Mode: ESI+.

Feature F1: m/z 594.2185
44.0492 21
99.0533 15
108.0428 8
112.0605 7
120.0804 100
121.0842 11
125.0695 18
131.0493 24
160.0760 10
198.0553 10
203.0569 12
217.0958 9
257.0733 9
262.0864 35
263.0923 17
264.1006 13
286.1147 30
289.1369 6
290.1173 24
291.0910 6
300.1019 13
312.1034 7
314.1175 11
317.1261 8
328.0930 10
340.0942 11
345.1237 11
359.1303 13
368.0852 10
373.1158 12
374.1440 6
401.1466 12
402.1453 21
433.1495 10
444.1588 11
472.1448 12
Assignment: Low-mass fragments fit 120.0804 C8H10N+, 44.0492 C2H6N+. Possible markers: 120.0804 (phenylalanine immonium). It comes off at 240 s.

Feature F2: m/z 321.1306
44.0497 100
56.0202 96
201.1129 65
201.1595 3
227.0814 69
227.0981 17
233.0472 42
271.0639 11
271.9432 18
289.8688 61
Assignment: Tentative composition C15H22NaO6+. This scan alone may not settle the call. Much of the strong signal is not assigned to this ion. It comes off at 296 s.

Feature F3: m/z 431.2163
140.0354 3
157.0858 5 C8H13O3+
172.1105 6
182.0805 20 C9H12NO3+
200.1067 4
226.0514 3
240.1383 15 C16H18NO+
280.1205 6
351.1723 5
353.1857 52 C21H25N2O3+ (loss of C2H6O3)
363.1639 9
377.0162 8
381.1794 11 C22H25N2O4+ (loss of CH6O2)
399.1568 6
399.1902 100 C22H27N2O5+ (loss of CH4O)
413.2076 11 C23H29N2O5+ (loss of H2O)
431.2152 28 precursor
Assignment: Tentative composition C23H31N2O6+. It comes off at 306 s.

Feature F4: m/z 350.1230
56.0485 18 C3H6N+
60.0441 100 C2H6NO+
66.0340 13 C4H4N+
67.0539 33 C5H7+
69.0322 10
70.0293 16 C3H4NO+
71.0483 14 C4H7O+
77.0383 18 C6H5+
79.0530 36
81.0333 9 C5H5O+
83.0356 17
83.0481 21 C5H7O+
88.0203 11
91.0540 28 C7H7+
93.0714 38
94.0642 14 C6H8N+
95.0479 22 C6H7O+
96.0441 17 C5H6NO+
99.0062 19
105.0683 13
106.0624 15
112.0146 18 C5H4O3+•
119.0839 18
120.0779 20
121.0643 28 C8H9O+
122.0229 28 C6H4NO2+
124.0367 17
126.0183 23 C5H4NO3+
135.0793 11 C9H11O+
138.0183 23 C6H4NO3+
156.0288 26 C6H6NO4+
162.0555 23 C9H8NO2+
204.0279 22 C10H6NO4+
217.0351 11 C8H9O7+
218.0459 9
232.0581 22 C9H12O7+•
Assignment: Tentative composition C17H20NO7+. It comes off at 315 s.

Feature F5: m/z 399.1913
43.0172 13 C2H3O+
97.0399 7 C4H5N2O+
98.0597 40 C5H8NO+
122.0604 10 C7H8NO+
125.0224 37 C6H5O3+
136.0739 19
140.0353 12
140.0703 24 C7H10NO2+
144.0811 29 C10H10N+
148.1107 10 C10H14N+
157.0879 44 C11H11N+•
158.0963 10 C11H12N+
168.0799 8 C12H10N+
170.0963 17 C12H12N+
171.1042 21 C12H13N+•
172.1113 57 C12H14N+
174.0918 7 C11H12NO+
182.0811 95 C9H12NO3+
184.0754 7 C12H10NO+
184.1099 14
185.0817 9
198.1269 15 C14H16N+
199.1352 100 C14H17N+•
200.1082 17
212.1427 13 C15H18N+
213.1511 30 C15H19N+•
214.1595 24 C15H20N+
225.1142 23 C15H15NO+•
226.1588 18 C16H20N+
240.1383 28 C16H18NO+
241.1713 11
295.1085 10 C17H15N2O3+
310.1683 8
335.1727 8 C21H23N2O2+ (loss of CH2O2 + H2O)
338.1640 27
353.1847 12 C21H25N2O3+ (loss of CH2O2)
Assignment: Likely formula C22H26N2O5 ([M+H]+, ion C22H27N2O5+). It comes off at 318 s.

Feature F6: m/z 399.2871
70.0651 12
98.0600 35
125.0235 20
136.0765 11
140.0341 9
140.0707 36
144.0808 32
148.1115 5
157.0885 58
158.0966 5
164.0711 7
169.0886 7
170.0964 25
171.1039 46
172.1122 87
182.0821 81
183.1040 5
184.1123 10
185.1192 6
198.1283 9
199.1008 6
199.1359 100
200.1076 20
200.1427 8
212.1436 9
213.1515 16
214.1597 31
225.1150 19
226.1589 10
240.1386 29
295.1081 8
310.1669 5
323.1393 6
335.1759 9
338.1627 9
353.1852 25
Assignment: Low-mass fragments fit 172.1122 C12H14N+, 170.0964 C12H12N+, 158.0966 C11H12N+, 148.1115 C10H14N+, 144.0808 C10H10N+, 140.0707 C7H10NO2+, 140.0341 C6H6NO3+, 125.0235 C6H5O3+, 98.0600 C5H8NO+, 70.0651 C4H8N+. It comes off at 325 s.

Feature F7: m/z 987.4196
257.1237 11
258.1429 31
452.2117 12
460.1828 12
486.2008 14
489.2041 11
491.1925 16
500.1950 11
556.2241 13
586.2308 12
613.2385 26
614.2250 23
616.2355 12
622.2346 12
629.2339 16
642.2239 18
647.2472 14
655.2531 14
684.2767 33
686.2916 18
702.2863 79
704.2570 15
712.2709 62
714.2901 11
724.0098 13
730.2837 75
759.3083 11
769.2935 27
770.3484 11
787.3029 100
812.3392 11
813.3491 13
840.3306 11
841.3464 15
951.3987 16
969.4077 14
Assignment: Neutral losses: H2O to 969.4077, 2 H2O to 951.3987. It comes off at 340 s.

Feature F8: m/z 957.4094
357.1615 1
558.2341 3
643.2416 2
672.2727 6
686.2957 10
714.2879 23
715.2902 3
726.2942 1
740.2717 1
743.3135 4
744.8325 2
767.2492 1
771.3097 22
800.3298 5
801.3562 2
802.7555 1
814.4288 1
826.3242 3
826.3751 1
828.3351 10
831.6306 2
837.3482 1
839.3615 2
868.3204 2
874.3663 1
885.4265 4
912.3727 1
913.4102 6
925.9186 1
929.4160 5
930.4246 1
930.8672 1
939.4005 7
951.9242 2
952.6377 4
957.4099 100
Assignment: Neutral losses: H2O to 939.4005, CO to 929.4160. It comes off at 358 s.

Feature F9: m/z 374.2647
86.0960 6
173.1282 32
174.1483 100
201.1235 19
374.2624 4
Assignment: Low-mass fragments fit 86.0960 C5H12N+. Candidate ion formulas, none certain: C18H36N3O5+ (80% of fragment height). It comes off at 363 s.

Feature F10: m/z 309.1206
84.9590 4
146.9731 48
160.9194 19
276.0868 34 C15H11F3N2+•
289.0918 20
291.1091 100 C16H14F3N2+ (loss of H2O)
291.9761 33
Assignment: Tentative composition C16H16F3N2O+. It comes off at 365 s.
Structure candidates for C16H15F3N2O [M+H]+, most likely first: CC1Cc2nnc(-c3cccc(C(F)(F)F)c3)cc2C(O)C1: 0.22 | something else: 0.78

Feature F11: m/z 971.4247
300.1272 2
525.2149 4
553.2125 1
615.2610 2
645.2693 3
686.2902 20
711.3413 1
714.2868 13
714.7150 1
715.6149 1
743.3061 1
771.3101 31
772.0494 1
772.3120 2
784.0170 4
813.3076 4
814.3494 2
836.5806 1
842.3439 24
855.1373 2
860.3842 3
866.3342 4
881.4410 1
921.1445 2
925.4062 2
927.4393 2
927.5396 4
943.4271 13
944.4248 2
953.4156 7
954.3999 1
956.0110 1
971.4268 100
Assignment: Neutral losses: H2O to 953.4156, CO to 943.4271. It comes off at 366 s.

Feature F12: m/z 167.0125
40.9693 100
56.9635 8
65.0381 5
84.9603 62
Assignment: Likely inorganic or metal-containing ion. It comes off at 382 s.

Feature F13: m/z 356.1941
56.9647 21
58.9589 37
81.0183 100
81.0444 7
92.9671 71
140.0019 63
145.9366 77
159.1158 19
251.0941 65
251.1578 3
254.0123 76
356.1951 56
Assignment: Low-mass fragments fit 159.1158 C12H15+, 81.0444 C4H5N2+. It comes off at 388 s.

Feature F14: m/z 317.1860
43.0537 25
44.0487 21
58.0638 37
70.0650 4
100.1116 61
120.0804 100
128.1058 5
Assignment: Low-mass fragments fit 120.0804 C8H10N+, 100.1116 C6H14N+, 44.0487 C2H6N+, 43.0537 C3H7+. Possible markers: 120.0804 (phenylalanine immonium). It comes off at 388 s.

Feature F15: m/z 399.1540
96.0441 25 C5H6NO+
120.0810 10 C8H10N+
134.0608 6
140.0700 11 C7H10NO2+
180.0661 100 C9H10NO3+
182.0815 55 C9H12NO3+
184.0767 25
200.0692 8 C12H10NO2+
200.1061 8 C13H14NO+
210.1285 5 C15H16N+
211.0863 4 C13H11N2O+
212.0725 10
214.1585 6 C15H20N+
224.1057 12 C15H14NO+
236.1072 12 C16H14NO+
240.1380 8 C16H18NO+
259.1228 8 C18H15N2+
277.1370 3
279.1145 19
296.0919 34 C17H14NO4+
315.1328 5 C17H19N2O4+ (loss of C4H4O2)
317.1289 4
321.0850 6 C18H13N2O4+ (loss of C3H10O2)
321.1210 13 C19H17N2O3+ (loss of C2H6O3)
345.1187 8
353.1460 6
353.1877 20
363.1339 14 C21H19N2O4+ (loss of 2 H2O)
364.1514 6
381.1426 41 C21H21N2O5+ (loss of H2O)
382.3946 5
383.2001 3
399.1520 37 precursor
Assignment: Likely formula C21H22N2O6 ([M+H]+, ion C21H23N2O6+). It comes off at 397 s.

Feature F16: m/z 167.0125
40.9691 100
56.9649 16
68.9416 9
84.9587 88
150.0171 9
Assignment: Likely inorganic or metal-containing ion. It comes off at 412 s.

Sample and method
Source: Aspergillus section Flavi
MS platform: Agilent Quadrupole Time-of-Flight LC/MS
Preparation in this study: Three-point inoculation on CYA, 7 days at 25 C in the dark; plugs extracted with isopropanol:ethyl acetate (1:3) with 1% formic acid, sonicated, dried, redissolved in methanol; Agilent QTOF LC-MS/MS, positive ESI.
Sample: medium: Czapek yeast agar (CYA); material: agar culture plugs; time: 7 days; extract: isopropanol:ethyl acetate (1:3) with 1% formic acid
Dataset: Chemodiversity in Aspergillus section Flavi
